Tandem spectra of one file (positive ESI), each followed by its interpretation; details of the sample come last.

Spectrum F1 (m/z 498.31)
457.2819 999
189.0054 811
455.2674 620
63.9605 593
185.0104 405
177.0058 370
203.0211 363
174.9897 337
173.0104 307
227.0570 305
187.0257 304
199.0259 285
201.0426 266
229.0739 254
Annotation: Not annotated. tR 7.2 min.

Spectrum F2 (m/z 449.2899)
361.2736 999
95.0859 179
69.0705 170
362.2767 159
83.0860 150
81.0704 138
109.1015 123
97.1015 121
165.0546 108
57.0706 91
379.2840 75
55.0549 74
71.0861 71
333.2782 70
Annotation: By mass alone: 109.1015 C8H13+, 97.1015 C7H13+, 95.0859 C7H11+, 83.0860 C6H11+, 81.0704 C6H9+, 71.0861 C5H11+, 69.0705 C5H9+. tR 7.2 min.

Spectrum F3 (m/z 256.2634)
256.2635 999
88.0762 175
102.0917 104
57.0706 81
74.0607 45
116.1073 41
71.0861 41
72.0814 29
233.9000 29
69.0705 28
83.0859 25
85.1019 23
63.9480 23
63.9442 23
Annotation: By mass alone: 116.1073 C6H14NO+, 102.0917 C5H12NO+, 88.0762 C4H10NO+, 85.1019 C6H13+, 83.0859 C6H11+, 74.0607 C3H8NO+, 72.0814 C4H10N+, 71.0861 C5H11+, 69.0705 C5H9+. tR 7.2 min.

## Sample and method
Source: Euphorbiaceae
MS platform: Q-Exactive Plus
Preparation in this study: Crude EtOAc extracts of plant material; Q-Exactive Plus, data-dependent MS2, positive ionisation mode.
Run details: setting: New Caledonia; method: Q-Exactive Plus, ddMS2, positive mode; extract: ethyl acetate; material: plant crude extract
Project: New Caledonian Euphorbiaceae part1
